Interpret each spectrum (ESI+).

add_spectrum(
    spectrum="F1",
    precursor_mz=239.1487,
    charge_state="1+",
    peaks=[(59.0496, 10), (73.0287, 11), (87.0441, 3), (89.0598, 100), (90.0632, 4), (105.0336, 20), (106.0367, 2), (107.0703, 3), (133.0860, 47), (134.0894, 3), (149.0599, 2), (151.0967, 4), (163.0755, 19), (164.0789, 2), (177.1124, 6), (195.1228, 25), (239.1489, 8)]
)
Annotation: [M+H]+ of C10H22O6; best candidate, uncertain: pentaethylene glycol, OCCOCCOCCOCCOCCO. Class: Organooxygen compounds. (p = 0.59). Retention time: 45 s.
Candidates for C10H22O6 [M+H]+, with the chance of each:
  pentaethylene glycol, OCCOCCOCCOCCOCCO, p=0.59
  something else, p=0.41

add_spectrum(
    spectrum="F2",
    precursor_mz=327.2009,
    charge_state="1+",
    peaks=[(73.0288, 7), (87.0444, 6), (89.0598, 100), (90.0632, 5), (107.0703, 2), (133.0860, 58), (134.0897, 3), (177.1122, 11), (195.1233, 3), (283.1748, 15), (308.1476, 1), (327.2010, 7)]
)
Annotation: Main product ions: 133.0860 C6H13O3+, 89.0598 C4H9O2+. [M+H]+ of C14H30O8; best candidate, uncertain: heptaethylene glycol, OCCOCCOCCOCCOCCOCCOCCO. (p = 0.59). Retention time: 45 s.
Candidates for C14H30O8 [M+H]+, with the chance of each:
  heptaethylene glycol, OCCOCCOCCOCCOCCOCCOCCO, p=0.59
  something else, p=0.41

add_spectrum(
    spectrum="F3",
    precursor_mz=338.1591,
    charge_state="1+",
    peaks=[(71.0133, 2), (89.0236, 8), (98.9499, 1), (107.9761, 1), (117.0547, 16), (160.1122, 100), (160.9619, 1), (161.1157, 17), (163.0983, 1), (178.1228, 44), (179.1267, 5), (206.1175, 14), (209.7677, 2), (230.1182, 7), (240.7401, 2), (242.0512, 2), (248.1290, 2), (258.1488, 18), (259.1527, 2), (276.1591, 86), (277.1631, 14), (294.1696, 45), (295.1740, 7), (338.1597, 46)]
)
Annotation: Mass differences fit CO2 to 294.1696, C5H8O4 to 206.1175. Fragment formulas: 276.1591 C16H22NO3+, 160.1122 C11H14N+. C17H24NO6+; most likely C17H23NO6 as [M+H]+. No structure assigned. (p = 0.73). Retention time: 45 s.

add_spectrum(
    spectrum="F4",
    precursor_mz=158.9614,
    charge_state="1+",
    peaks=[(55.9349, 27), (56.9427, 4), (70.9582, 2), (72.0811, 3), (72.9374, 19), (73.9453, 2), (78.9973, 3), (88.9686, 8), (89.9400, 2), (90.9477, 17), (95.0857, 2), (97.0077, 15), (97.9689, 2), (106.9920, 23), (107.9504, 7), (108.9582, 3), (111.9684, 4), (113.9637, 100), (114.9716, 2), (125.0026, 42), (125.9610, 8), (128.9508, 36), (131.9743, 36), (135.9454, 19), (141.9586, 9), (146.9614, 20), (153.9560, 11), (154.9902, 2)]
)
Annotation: Likely inorganic or metal-containing ion. (p = 0.80). Retention time: 45 s.

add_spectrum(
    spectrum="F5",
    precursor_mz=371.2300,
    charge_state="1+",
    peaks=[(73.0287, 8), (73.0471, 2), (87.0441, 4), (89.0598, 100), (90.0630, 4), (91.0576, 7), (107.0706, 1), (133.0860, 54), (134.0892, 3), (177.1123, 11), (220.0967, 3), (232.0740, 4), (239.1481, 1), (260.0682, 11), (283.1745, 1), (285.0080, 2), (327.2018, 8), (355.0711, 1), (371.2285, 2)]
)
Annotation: Main product ions: 177.1123 C8H17O4+, 133.0860 C6H13O3+, 89.0598 C4H9O2+. Likely Octaethylene glycol, OCCOCCOCCOCCOCCOCCOCCOCCO (C16H34O9, [M+H]+). (p = 0.90). Retention time: 46 s.
Candidates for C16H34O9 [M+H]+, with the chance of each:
  Octaethylene glycol, OCCOCCOCCOCCOCCOCCOCCOCCO, p=0.90
  something else, p=0.10

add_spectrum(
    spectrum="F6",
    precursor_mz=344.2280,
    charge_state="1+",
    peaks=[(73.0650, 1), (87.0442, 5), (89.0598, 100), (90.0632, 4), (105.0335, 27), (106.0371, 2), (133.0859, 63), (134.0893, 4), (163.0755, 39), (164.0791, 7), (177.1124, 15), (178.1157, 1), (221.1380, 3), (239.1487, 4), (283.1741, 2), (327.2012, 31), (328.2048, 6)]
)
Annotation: Mass differences fit NH3 to 327.2012. Main product ions: 133.0859 C6H13O3+, 89.0598 C4H9O2+. Likely heptaethylene glycol, OCCOCCOCCOCCOCCOCCOCCO (C14H30O8, [M+NH4]+). Class: Organooxygen compounds. (p = 0.88). Retention time: 46 s.
Candidates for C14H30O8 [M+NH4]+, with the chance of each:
  heptaethylene glycol, OCCOCCOCCOCCOCCOCCOCCO, p=0.88
  something else, p=0.12

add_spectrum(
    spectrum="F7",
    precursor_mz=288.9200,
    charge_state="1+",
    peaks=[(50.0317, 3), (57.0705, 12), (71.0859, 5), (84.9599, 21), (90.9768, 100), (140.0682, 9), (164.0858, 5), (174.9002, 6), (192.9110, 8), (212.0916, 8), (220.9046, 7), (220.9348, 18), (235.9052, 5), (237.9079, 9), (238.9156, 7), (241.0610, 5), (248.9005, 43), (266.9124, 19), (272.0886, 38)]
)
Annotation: Likely inorganic or metal-containing ion. (p = 0.80). Retention time: 49 s.

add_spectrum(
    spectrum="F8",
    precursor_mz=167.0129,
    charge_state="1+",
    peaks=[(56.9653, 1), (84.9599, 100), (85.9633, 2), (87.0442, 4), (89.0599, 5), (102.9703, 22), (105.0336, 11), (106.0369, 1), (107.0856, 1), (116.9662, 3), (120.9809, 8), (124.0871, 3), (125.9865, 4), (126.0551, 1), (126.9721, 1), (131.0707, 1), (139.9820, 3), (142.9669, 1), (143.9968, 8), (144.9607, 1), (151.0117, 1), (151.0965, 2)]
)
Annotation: Likely inorganic or metal-containing ion. (p = 0.80). Retention time: 49 s.

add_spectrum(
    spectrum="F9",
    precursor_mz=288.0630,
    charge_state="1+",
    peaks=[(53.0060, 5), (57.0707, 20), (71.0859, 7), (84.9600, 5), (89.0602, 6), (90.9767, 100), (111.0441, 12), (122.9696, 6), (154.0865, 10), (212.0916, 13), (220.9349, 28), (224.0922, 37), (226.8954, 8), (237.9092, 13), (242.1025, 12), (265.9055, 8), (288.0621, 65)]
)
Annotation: Fragments with one fitting formula: 89.0602 C4H9O2+, 71.0859 C5H11+, 57.0707 C4H9+. No formula scored well. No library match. Retention time: 51 s.

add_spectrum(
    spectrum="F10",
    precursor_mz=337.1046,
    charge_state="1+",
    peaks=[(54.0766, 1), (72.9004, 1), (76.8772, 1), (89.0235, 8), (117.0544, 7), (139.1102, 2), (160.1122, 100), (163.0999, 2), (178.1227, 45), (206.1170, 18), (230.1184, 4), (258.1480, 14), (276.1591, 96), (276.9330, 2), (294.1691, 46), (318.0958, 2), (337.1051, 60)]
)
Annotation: Ion formula probably C18H18NaO5+. A better scan would help confirm this. Much of the strong signal is not assigned to this ion. Retention time: 51 s.

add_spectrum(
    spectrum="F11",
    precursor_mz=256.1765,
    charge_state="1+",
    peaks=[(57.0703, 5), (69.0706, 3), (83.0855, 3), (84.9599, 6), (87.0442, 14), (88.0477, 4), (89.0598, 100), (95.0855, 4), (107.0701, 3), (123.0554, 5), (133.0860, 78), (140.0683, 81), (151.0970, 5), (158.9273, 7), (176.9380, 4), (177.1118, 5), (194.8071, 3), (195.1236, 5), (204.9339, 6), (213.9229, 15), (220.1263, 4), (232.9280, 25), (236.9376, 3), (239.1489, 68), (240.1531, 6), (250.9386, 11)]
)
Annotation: Mass differences fit NH3 to 239.1489. [M+NH4]+ of C10H22O6; best candidate, uncertain: pentaethylene glycol, OCCOCCOCCOCCOCCO. (p = 0.64). Retention time: 51 s.
Candidates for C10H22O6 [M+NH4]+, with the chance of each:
  pentaethylene glycol, OCCOCCOCCOCCOCCO, p=0.64
  something else, p=0.36

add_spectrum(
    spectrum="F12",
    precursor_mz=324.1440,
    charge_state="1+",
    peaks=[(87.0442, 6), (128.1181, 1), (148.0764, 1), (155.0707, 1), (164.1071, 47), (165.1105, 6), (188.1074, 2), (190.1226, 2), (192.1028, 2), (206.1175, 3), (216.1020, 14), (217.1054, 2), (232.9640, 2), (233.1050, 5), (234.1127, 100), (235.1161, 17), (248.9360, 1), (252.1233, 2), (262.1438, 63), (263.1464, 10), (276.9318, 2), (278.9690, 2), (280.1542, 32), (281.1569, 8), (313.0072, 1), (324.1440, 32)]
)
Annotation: Mass differences fit CO2 to 280.1542. Assigned ions: 262.1438 C15H20NO3+, 234.1127 C13H16NO3+. Ion formula probably C16H22NO6+. (p = 0.63). Retention time: 52 s.

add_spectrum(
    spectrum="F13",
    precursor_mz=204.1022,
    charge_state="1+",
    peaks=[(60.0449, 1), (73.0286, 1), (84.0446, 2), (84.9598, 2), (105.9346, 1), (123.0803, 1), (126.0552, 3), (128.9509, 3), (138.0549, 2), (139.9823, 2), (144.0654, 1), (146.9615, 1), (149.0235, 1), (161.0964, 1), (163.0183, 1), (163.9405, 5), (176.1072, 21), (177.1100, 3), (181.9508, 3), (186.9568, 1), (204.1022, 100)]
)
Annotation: Mass differences fit CO to 176.1072, C6H6 to 126.0552. Ion formula probably C12H14NO2+. (p = 0.67). Retention time: 52 s.

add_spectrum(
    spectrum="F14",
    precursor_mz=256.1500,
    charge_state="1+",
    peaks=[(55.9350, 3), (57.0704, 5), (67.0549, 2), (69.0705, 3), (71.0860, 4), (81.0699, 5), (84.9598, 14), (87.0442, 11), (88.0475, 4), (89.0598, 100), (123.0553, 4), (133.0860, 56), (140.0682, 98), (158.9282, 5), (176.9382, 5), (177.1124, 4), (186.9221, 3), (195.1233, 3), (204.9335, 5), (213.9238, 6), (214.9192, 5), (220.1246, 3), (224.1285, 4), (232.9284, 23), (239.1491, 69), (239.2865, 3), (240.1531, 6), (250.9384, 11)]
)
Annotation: Fragments with one fitting formula: 89.0598 C4H9O2+, 57.0704 C4H9+. No formula scored well. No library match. Retention time: 53 s.

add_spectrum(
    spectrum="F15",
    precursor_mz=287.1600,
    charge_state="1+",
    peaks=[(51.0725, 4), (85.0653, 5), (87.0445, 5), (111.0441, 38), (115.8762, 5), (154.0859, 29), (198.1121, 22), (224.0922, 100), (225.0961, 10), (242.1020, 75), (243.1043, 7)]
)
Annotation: Mass differences fit C2H7N to 242.1020. Ranked ion formulas (unconfirmed): C13H23N2O5+ (80% of fragment height). Top candidate: [M+H]+ of C13H22N2O5. Under C13H23N2O5+: main product ions: 242.1020 C11H16NO5+, 224.0922 C11H14NO4+. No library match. Retention time: 54 s.

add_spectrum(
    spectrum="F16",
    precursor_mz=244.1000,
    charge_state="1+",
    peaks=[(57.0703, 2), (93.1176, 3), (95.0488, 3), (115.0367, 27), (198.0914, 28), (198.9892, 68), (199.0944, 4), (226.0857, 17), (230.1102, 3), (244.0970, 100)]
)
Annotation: Ion formula probably C11H16NO5+. What was isolated is the M+2 isotope of that ion. Retention time: 55 s.

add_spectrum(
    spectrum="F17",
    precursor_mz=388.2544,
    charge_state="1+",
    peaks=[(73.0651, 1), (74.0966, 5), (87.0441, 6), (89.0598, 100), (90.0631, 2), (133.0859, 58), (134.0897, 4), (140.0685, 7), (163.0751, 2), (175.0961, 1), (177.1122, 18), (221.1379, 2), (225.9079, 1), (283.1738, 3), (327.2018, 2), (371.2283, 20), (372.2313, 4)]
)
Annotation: Mass differences fit NH3 to 371.2283. Main product ions: 133.0859 C6H13O3+, 89.0598 C4H9O2+. Likely Octaethylene glycol, OCCOCCOCCOCCOCCOCCOCCOCCO (C16H34O9, [M+NH4]+). Class: Organooxygen compounds. (p = 0.90). Retention time: 56 s.
Candidates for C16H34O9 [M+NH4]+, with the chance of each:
  Octaethylene glycol, OCCOCCOCCOCCOCCOCCOCCOCCO, p=0.90
  something else, p=0.10

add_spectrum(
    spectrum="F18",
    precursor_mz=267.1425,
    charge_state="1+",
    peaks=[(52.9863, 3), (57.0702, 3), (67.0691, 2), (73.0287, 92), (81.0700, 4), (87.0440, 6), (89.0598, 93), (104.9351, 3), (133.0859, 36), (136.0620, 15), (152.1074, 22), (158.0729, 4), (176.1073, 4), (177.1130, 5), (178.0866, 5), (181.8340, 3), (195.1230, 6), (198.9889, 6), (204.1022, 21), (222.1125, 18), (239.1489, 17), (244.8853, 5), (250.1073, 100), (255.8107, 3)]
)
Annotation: Mass differences fit CO to 239.1489. Fragments: 133.0859 C6H13O3+, 89.0598 C4H9O2+, 73.0287 C3H5O2+. C11H23O7+; most likely C11H22O7 as [M+H]+. No structure assigned. (p = 0.81). Retention time: 58 s.
Candidates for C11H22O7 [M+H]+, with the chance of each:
  O=COCCOCCOCCOCCOCCO (in silico), p=0.19
  something else, p=0.81

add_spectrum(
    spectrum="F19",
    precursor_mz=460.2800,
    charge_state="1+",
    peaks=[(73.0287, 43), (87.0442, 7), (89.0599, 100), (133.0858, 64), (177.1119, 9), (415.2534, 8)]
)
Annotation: Fragments with one fitting formula: 89.0599 C4H9O2+, 87.0442 C4H7O2+, 73.0287 C3H5O2+. Ranked ion formulas (unconfirmed): C21H44NNaO6P+ (91% of fragment height); C25H38N3O5+ (91% of fragment height). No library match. Retention time: 58 s.

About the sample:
Species: Homo sapiens
Instrument: Q Exactive
Run details: run type: standard; method: C18 reverse phase, positive ESI, Q Exactive; extract: ethanol-water (9:1)
